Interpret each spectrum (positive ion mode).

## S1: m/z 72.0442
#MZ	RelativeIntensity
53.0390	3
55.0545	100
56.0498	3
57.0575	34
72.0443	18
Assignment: Ion formula probably C3H6NO+. Possibly formed in the source. Observed at 8.7 min.

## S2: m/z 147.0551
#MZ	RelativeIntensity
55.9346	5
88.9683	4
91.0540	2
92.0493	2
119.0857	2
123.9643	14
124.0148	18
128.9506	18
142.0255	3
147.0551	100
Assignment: Ion formula probably C8H7N2O+. This spectrum alone may not be enough to confirm it. Observed at 9.0 min.

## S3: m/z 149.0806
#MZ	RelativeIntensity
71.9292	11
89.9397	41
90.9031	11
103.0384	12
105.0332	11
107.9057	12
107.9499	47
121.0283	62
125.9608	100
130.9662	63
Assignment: Precursor loses C2H6O to 103.0384. Ion formula probably C6H13O4+. A better scan would help confirm this. Observed at 8.6 min.

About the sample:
Species: Homo sapiens
Material: serum (reference material SRM 971)
Method: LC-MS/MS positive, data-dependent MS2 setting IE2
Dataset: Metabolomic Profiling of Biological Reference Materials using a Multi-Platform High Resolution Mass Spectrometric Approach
